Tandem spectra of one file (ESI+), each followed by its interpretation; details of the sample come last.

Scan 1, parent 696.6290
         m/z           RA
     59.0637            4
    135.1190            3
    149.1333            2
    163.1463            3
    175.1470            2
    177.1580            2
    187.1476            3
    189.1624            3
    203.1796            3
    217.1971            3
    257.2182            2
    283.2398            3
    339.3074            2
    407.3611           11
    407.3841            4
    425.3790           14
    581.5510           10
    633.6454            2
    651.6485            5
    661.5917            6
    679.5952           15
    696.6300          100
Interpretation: Composition C46H82NO3+; not identified further. A better scan would help confirm this. Elutes at 529 s.

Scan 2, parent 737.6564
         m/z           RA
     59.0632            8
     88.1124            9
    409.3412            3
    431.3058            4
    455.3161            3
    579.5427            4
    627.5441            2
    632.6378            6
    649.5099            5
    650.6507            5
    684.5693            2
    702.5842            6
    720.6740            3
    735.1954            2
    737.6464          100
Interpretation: Best ion formula, uncertain: C48H85N2O3+. This ion alone may not settle the call. Elutes at 529 s.

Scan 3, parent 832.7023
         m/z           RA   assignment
    184.0754            2  C12H10NO+
    533.4200           10  C33H57O5+
    545.4573            1  C35H61O4+
    547.4587            2  C31H63O7+
    547.4814            4
    549.4904            5  C35H65O4+
    559.4258            3 C34H57NO5+•
    561.4534            7  C35H61O5+
    563.4665            6  C35H63O5+
    573.4879            5  C37H65O4+
    575.5033           15  C37H67O4+
    577.5132            2
    587.4707            2  C37H63O5+
    603.5204            2  C35H71O7+
    691.6467            9
    750.6202            3 C45H84NO7+ (C6H10 lost)
    772.5549            2
    773.4873            1
    797.6676            8 C51H89O6+ (H2O + NH3 lost)
    815.6696            4
    815.7029            3 C51H93NO6+•
    832.7012          100  precursor
Interpretation: Best ion formula, uncertain: C51H94NO7+. Elutes at 529 s.

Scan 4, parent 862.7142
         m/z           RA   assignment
    545.4562           19 C33H62NaO4+
    547.4760           35  C35H63O4+
    549.4875            4
    573.4873           53 C35H66NaO4+
    575.5001           34
    577.5126            6
    601.5170            9 C37H70NaO4+
    809.6877            5
    827.7106          100
    845.7049            7
    845.7348           13
Interpretation: Composition C50H97NNaO8+; not identified further. This ion alone may not settle the call. Elutes at 530 s.

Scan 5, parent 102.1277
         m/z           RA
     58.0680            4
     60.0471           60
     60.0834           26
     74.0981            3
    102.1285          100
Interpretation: Best ion formula, uncertain: C6H16N+. Elutes at 531 s.

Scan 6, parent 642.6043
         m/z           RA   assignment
    313.2745            5  C19H37O3+
    341.3064           18  C21H41O3+
    369.3395            6
    607.5674          100 C39H75O4+ (H2O + NH3 lost)
    642.6037           23  precursor
Interpretation: Best ion formula, uncertain: C39H80NO5+. Elutes at 532 s.

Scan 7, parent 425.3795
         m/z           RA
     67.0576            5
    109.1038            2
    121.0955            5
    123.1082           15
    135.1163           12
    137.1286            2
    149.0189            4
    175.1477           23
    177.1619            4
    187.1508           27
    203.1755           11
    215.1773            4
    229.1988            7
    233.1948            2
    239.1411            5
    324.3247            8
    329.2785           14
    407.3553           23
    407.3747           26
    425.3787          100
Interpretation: Composition C30H49O+; not identified further. A better scan would help confirm this. Elutes at 534 s.

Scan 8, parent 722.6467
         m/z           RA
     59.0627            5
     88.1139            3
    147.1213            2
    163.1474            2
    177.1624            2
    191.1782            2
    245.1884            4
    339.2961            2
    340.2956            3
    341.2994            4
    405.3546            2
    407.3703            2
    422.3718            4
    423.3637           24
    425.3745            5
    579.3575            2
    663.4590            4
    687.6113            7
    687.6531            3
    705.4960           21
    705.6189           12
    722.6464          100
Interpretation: Precursor loses NH3 to 705.6189, H2O + NH3 to 687.6113. Elutes at 535 s.

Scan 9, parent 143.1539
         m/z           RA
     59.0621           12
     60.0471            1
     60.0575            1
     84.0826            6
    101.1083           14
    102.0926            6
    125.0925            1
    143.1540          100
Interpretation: Ion C8H19N2+, likely [M+H]+ of C8H18N2; structure open. Elutes at 536 s.

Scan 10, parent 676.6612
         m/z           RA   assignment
    264.2683           17   C18H34N+
    290.2835            8   C20H36N+
    292.2987            9   C20H38N+
    640.6420           10 C44H82NO+ (2 H2O lost)
    658.6497          100 C44H84NO2+ (H2O lost)
    676.6597           43  precursor
Interpretation: Tentatively the lipid Cer 44:2;O2 (C44H85NO3, [M+H]+). Elutes at 537 s.

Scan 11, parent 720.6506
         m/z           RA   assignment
    339.2909            6  C21H39O3+
    341.3050            5  C21H41O3+
    419.3512            4  C27H47O3+
    421.3650            7  C27H49O3+
    423.3845            5  C27H51O3+
    449.3999            4  C29H53O3+
    685.6152          100 C45H81O4+ (H2O + NH3 lost)
    703.6267           15 C45H83O5+ (NH3 lost)
    720.6512           52  precursor
Interpretation: Best ion formula, uncertain: C45H86NO5+. Elutes at 543 s.

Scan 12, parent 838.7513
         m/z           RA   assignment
    521.4559           33  C33H61O4+
    523.4716            9  C33H63O4+
    547.4713           26
    549.4872          100  C35H65O4+
    551.4982            6
    575.5001           17
    577.5206           24  C37H69O4+
    803.7127           27 C51H95O6+ (H2O + NH3 lost)
    821.7230           25 C51H97O7+ (NH3 lost)
    838.7493           81  precursor
Interpretation: Ion C51H100NO7+, likely [M+NH4]+ of C51H96O7; structure open. Class: Glycerolipids. Elutes at 545 s.

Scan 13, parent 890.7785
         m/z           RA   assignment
    573.4877           35  C37H65O4+
    575.5035           35  C37H67O4+
    601.5186           38  C39H69O4+
    603.5317           12  C39H71O4+
    837.7349            8 C55H97O5+ (2 H2O + NH3 lost)
    855.7429          100 C55H99O6+ (H2O + NH3 lost)
    873.7545           13 C55H101O7+ (NH3 lost)
    890.7789           94  precursor
Interpretation: Best ion formula, uncertain: C55H104NO7+. Elutes at 548 s.

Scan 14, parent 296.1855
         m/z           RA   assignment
    149.0233          100    C8H5O3+
    205.0854           17
    279.1583           18 C16H23O4+ (NH3 lost)
Interpretation: Likely Dibutyl phthalate, CCCCOC(=O)c1ccccc1C(=O)OCCCC or a close isomer (C16H22O4, [M+NH4]+). Elutes at 549 s.
Chance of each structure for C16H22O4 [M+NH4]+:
Dibutyl phthalate, CCCCOC(=O)c1ccccc1C(=O)OCCCC (0.45)
Diisobutyl phthalate, CC(C)COC(=O)c1ccccc1C(=O)OCC(C)C (0.03)
something else (0.52)

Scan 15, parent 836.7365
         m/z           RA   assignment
    491.4044            2
    521.4545            2  C33H61O4+
    537.4510           41  C33H61O5+
    549.4873           28  C35H65O4+
    551.5027            5  C35H67O4+
    563.4679           32  C35H63O5+
    565.4841           18  C35H65O5+
    577.5187           30  C37H69O4+
    591.4976           13  C37H67O5+
    801.6973            3 C51H93O6+ (H2O + NH3 lost)
    819.7056            7 C51H95O7+ (NH3 lost)
    836.7339          100  precursor
Interpretation: Ion C51H98NO7+, likely [M+NH4]+ of C51H94O7; structure open. Elutes at 555 s.

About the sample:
Method: positive mode QTOF
Run type: pooled QC
Title: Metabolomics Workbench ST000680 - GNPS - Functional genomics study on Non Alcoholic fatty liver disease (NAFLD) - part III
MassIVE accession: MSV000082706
